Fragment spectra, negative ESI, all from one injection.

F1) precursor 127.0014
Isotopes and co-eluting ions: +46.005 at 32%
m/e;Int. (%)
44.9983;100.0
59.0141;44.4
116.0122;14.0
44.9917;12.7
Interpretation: Reads as salt cluster ion (C3H4O4Na-). tR 1050 s. CE 77.

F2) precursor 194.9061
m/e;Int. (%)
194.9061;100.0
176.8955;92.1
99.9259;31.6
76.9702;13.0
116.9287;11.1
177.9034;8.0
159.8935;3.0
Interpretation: Likely inorganic or metal-containing ion. tR 1050 s. CE 77.

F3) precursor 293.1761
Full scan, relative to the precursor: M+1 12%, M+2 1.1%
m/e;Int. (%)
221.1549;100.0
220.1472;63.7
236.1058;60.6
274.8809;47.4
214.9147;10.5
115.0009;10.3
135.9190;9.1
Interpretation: Candidate ion formulas, none certain: C17H25O4-, score 0.83. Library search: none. tR 1050 s. CE 77.

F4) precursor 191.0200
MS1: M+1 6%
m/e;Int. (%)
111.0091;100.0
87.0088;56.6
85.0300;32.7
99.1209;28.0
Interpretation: Likely Citric acid, O=C(O)CC(O)(CC(=O)O)C(=O)O or a close isomer (C6H8O7, [M-H]-). tR 1050 s. CE 77.
Chance of each structure for C6H8O7 [M-H]-: Citric acid, O=C(O)CC(O)(CC(=O)O)C(=O)O, p=48%; 2-(dioxiran-3-ylmethyl)-2-hydroxybutanedioic acid, O=C(O)CC(O)(CC1OO1)C(=O)O, p=8%; other, p=44%
Assigned peaks: m/z 85.0300 C4H5O2-; m/z 87.0088 C3H3O3-; m/z 111.0091 C5H3O3-

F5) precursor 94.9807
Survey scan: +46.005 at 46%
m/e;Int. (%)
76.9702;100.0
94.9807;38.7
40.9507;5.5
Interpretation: Ion CH3O3S-, likely [M-H]- of CH4O3S; structure open. A better scan would help confirm this. tR 1051 s. CE 77.
Chance of each structure for CH4O3S [M-H]-: Methanesulfonic acid, CS(=O)(=O)O, p=29%; C=S(=O)(O)O, p=5%; hydroxymethanesulfinic acid, O=S(O)CO, p=3%; other, p=63%
Assigned peaks: m/z 76.9702 CHO2S-; m/z 94.9807 CH3O3S- (precursor)

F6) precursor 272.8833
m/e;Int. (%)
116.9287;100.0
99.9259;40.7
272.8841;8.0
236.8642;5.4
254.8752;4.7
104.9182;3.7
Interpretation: Likely inorganic or metal-containing ion. A better scan would help confirm this. tR 1051 s. CE 77.

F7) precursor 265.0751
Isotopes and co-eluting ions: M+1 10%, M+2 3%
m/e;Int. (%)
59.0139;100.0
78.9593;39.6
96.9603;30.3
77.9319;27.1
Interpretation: Ion formula probably C10H17O6S-. tR 1051 s. CE 77.
Assigned peaks: m/z 59.0139 C2H3O2-; m/z 96.9603 HO4S-

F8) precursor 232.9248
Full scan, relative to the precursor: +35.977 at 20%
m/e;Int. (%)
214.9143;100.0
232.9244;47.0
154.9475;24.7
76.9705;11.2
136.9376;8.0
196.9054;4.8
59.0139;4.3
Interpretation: Likely inorganic or metal-containing ion. tR 1051 s. CE 77.

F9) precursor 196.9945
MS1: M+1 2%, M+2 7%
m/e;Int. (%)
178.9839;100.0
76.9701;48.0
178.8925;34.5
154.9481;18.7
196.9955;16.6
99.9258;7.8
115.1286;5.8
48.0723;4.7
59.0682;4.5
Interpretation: Likely inorganic or metal-containing ion. tR 1051 s. CE 77.

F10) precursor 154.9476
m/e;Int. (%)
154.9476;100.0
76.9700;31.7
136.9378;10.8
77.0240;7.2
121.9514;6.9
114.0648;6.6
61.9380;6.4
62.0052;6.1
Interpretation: Likely inorganic or metal-containing ion. The spectrum may be mixed. tR 1052 s. CE 77.

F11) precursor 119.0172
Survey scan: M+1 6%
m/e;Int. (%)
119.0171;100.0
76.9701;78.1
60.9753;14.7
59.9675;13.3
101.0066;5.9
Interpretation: Ion formula probably C4H7O2S-. Class: Sulfonyls. tR 1052 s. CE 77.
Assigned peaks: m/z 60.9753 CHOS-; m/z 76.9701 CHO2S-; m/z 101.0066 C4H5OS-; m/z 119.0171 C4H7O2S- (precursor)

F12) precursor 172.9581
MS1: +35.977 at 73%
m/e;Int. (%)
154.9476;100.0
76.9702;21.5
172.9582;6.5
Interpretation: Likely inorganic or metal-containing ion. tR 1052 s. CE 77.

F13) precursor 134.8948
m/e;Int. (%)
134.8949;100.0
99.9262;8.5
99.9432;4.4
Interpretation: Likely inorganic or metal-containing ion. A better scan would help confirm this. The spectrum may be mixed. tR 1052 s. CE 77.

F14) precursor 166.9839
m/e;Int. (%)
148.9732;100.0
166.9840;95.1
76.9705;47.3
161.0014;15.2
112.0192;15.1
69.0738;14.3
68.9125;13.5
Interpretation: Likely inorganic or metal-containing ion. tR 1053 s. CE 77.

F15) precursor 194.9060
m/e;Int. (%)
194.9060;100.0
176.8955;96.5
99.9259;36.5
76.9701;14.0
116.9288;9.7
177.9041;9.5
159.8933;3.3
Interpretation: Likely inorganic or metal-containing ion. tR 1053 s. CE 77.

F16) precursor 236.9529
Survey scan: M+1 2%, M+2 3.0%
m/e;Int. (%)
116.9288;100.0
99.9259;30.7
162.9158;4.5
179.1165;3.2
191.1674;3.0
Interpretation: Likely metal adduct ion. tR 1054 s. CE 77.

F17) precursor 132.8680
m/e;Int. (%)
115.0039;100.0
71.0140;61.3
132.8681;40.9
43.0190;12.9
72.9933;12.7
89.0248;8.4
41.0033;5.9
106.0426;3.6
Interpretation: No confident formula. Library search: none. The spectrum may be mixed. tR 1054 s. CE 77.

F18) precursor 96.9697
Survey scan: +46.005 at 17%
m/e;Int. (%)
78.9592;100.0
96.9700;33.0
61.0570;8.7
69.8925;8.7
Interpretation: Ion formula probably CH2ClO3-. A better scan would help confirm this. tR 1054 s. CE 77.
Chance of each structure for CH3ClO3 [M-H]-: chloromethanetriol, OC(O)(O)Cl, p=22%; other, p=78%
Assigned peaks: m/z 78.9592 CClO2-; m/z 96.9700 CH2ClO3- (precursor)

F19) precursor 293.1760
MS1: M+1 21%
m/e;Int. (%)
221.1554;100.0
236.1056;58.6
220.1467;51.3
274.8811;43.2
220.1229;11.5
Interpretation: Ion C17H25O4-, likely [M-H]- of C17H26O4; structure open. tR 1054 s. CE 77.
Chance of each structure for C17H26O4 [M-H]-: Embelin, CCCCCCCC=CCCc1c(O)c(O)cc(O)c1O, p=14%; other, p=86%
Assigned peaks: m/z 220.1467 C14H20O2-•; m/z 221.1554 C14H21O2-; m/z 236.1056 C13H16O4-•

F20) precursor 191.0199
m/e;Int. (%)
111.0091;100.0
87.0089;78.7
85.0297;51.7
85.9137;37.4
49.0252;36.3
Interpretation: [M-H]- of C6H8O7; a weak lead is Citric acid, O=C(O)CC(O)(CC(=O)O)C(=O)O or something close to it. tR 1054 s. CE 77.
Chance of each structure for C6H8O7 [M-H]-: Citric acid, O=C(O)CC(O)(CC(=O)O)C(=O)O, p=48%; 2-(dioxiran-3-ylmethyl)-2-hydroxybutanedioic acid, O=C(O)CC(O)(CC1OO1)C(=O)O, p=9%; 4,5-dehydro-glucuronic acid, O=C(O)C1=C(O)C(O)C(O)C(O)O1, p=6%; other, p=37%
Assigned peaks: m/z 85.0297 C4H5O2-; m/z 87.0089 C3H3O3-; m/z 111.0091 C5H3O3-

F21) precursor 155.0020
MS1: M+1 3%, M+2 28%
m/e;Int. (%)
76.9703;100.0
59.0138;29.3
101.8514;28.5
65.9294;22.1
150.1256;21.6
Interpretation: Ion formula probably C3H7O5S-. tR 1055 s. CE 77.
Chance of each structure for C3H8O5S [M-H]-: methyl 2,2-dihydroxyethanesulfonate, COS(=O)(=O)CC(O)O, p=10%; 2-hydroxypropan-2-yl hydrogen sulfate, CC(C)(O)OS(=O)(=O)O, p=4%; other, p=86%
Assigned peaks: m/z 59.0138 C2H3O2-; m/z 76.9703 CHO2S-

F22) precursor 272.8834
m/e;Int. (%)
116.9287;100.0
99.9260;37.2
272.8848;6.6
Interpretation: Likely inorganic or metal-containing ion. A better scan would help confirm this. tR 1055 s. CE 77.

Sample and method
Source: Escherichia coli
MS platform: Thermo Orbitrap Exploris 240
Preparation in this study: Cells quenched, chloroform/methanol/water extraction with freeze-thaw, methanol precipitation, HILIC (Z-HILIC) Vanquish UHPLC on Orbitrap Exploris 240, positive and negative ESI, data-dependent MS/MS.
Sample: dose: 4x MIC; material: bacterial cell pellet; strain: clinical isolate; time: 0 h
Study: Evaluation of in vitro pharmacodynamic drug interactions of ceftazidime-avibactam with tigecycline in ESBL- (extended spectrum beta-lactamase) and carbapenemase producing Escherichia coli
